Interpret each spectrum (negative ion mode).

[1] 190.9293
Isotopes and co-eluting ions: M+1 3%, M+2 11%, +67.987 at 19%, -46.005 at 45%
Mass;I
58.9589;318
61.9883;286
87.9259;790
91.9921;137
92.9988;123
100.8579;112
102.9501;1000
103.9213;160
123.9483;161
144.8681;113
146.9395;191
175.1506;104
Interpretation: Reads as inorganic or metal-containing ion. Estimated probability 0.80. Retention 27.9 min. Energy setting: 53.

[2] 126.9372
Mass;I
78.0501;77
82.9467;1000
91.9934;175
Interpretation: Reads as inorganic or metal-containing ion. A better scan would help confirm this. Estimated probability 0.78. Retention 27.9 min. Energy setting: 53.

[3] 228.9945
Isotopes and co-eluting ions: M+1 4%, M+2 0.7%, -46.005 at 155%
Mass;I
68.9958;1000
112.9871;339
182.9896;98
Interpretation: The ion is C4H3F6O4-. Class: Organooxygen compounds. Estimated probability 0.99. Retention 28.0 min. Energy setting: 53.
Fragment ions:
182.9896 C3HF6O2- loss of CH2O2
68.9958 CF3-

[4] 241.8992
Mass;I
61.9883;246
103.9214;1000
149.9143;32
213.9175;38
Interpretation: Reads as inorganic or metal-containing ion. Estimated probability 0.80. Retention 28.0 min. Energy setting: 53.

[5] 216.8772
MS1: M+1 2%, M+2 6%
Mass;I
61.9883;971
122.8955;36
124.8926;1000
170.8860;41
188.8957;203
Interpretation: Reads as inorganic or metal-containing ion. Estimated probability 0.80. Retention 28.1 min. Energy setting: 53.

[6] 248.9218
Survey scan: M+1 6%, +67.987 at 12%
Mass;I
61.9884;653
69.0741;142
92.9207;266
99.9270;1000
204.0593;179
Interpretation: Reads as inorganic or metal-containing ion. A better scan would help confirm this. Estimated probability 0.78. Retention 28.1 min. Energy setting: 53.

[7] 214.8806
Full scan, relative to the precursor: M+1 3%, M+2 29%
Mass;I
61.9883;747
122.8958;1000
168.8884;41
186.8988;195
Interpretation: Reads as inorganic or metal-containing ion. Estimated probability 0.80. Retention 28.2 min. Energy setting: 53.

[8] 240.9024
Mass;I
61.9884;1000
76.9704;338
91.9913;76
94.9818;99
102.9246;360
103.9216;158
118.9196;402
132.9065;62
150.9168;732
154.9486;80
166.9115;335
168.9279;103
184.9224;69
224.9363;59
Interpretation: Reads as inorganic or metal-containing ion. Estimated probability 0.80. Retention 28.2 min. Energy setting: 53.

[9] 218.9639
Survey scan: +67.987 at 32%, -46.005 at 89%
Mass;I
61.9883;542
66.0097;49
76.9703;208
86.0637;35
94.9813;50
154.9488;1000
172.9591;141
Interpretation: Tentative composition C3H7O7S2-. Estimated probability 0.79. Retention 28.2 min. Energy setting: 53.
Fragment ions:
172.9591 C2H5O5S2- loss of CH2O2
154.9488 C2H3O4S2- loss of CH2O2 + H2O
94.9813 CH3O3S-
76.9703 CHO2S-

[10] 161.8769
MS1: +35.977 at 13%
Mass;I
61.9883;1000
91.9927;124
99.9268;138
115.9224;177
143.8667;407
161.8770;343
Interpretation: Reads as inorganic or metal-containing ion. A better scan would help confirm this. Estimated probability 0.78. Retention 28.2 min. Energy setting: 53.

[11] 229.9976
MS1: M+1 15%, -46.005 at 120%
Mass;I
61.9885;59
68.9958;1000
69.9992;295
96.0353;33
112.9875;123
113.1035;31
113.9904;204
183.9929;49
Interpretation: Tentative composition C4H3F6O4-. What was isolated is the M+1 isotope of that ion. Estimated probability 0.87. Retention 28.2 min. Energy setting: 53.

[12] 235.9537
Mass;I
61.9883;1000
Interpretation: Tentative formulas, best first: C5H3ClN3O4S- (78% of fragment height). Retention 28.3 min. Energy setting: 53.

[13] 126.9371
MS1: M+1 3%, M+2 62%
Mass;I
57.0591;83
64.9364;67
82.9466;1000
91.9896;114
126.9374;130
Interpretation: Reads as inorganic or metal-containing ion. Estimated probability 0.65. Retention 28.3 min. Energy setting: 53.

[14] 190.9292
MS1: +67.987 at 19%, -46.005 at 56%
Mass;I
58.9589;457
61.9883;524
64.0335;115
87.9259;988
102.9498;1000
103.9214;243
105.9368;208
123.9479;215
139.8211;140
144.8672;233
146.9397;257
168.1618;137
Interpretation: Reads as inorganic or metal-containing ion. Estimated probability 0.80. Retention 28.3 min. Energy setting: 53.

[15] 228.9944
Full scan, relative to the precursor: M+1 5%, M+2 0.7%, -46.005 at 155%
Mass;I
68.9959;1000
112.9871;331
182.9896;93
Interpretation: The ion is C4H3F6O4-. Class: Organooxygen compounds. Estimated probability 0.99. Retention 28.3 min. Energy setting: 53.
Fragment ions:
182.9896 C3HF6O2- loss of CH2O2
68.9959 CF3-

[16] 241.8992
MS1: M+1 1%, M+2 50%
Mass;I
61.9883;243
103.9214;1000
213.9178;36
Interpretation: Reads as inorganic or metal-containing ion. Estimated probability 0.80. Retention 28.4 min. Energy setting: 53.

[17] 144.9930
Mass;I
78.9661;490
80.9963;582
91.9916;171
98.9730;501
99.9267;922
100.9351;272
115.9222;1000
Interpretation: Reads as inorganic or metal-containing ion. Estimated probability 0.80. The spectrum may be mixed. Retention 28.4 min. Energy setting: 53.

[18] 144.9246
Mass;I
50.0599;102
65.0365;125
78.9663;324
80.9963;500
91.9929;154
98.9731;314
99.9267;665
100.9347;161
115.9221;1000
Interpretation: Reads as inorganic or metal-containing ion. Estimated probability 0.80. The spectrum may be mixed. Retention 28.4 min. Energy setting: 53.

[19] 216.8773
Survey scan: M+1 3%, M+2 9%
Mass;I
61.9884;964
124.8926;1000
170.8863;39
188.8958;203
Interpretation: Reads as inorganic or metal-containing ion. Estimated probability 0.80. Retention 28.5 min. Energy setting: 53.

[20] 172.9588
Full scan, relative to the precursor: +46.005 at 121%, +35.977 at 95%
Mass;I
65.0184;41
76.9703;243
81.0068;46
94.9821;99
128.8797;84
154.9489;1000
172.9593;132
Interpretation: Reads as inorganic or metal-containing ion. Estimated probability 0.80. Retention 28.5 min. Energy setting: 53.

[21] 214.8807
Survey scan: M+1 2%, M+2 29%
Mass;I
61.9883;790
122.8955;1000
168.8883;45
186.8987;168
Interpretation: Reads as inorganic or metal-containing ion. Estimated probability 0.80. Retention 28.6 min. Energy setting: 53.

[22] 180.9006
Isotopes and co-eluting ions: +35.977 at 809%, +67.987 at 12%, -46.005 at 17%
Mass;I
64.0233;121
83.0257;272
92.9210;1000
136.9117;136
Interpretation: Reads as inorganic or metal-containing ion. A better scan would help confirm this. Estimated probability 0.78. Retention 28.6 min. Energy setting: 53.

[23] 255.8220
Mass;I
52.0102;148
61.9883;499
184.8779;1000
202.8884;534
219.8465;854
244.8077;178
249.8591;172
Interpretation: Reads as inorganic or metal-containing ion. Estimated probability 0.80. Retention 28.6 min. Energy setting: 53.

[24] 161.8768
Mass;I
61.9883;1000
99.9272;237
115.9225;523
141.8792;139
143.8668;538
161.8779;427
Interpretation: Reads as inorganic or metal-containing ion. A better scan would help confirm this. Estimated probability 0.78. Retention 28.6 min. Energy setting: 53.

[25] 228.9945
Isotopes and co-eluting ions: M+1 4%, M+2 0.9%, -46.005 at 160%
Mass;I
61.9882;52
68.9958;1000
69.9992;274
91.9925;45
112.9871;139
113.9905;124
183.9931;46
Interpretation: The ion is C4H3F6O4-. Class: Organooxygen compounds. A better scan would help confirm this. Estimated probability 0.96. Retention 28.7 min. Energy setting: 53.
Fragment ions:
68.9958 CF3-

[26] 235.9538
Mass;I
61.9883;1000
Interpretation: Tentative formulas, best first: C5H3ClN3O4S- (64% of fragment height). Retention 28.7 min. Energy setting: 53.

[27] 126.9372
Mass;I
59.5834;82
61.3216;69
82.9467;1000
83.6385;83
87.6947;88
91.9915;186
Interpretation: Reads as inorganic or metal-containing ion. A better scan would help confirm this. Estimated probability 0.78. Retention 28.7 min. Energy setting: 53.

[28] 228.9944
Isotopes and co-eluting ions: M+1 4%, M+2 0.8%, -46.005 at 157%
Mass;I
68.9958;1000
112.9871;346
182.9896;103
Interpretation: The ion is C4H3F6O4-. Class: Organooxygen compounds. Estimated probability 0.99. Retention 28.7 min. Energy setting: 53.
Fragment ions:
182.9896 C3HF6O2- loss of CH2O2
68.9958 CF3-

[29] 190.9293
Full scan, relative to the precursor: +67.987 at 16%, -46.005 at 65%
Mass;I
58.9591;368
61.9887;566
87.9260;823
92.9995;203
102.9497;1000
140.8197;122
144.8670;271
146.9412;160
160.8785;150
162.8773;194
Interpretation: Reads as inorganic or metal-containing ion. Estimated probability 0.80. Retention 28.7 min. Energy setting: 53.

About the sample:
Mass spectrometer: Thermo Q Exactive Orbitrap
Sample metadata: run type: blank
Data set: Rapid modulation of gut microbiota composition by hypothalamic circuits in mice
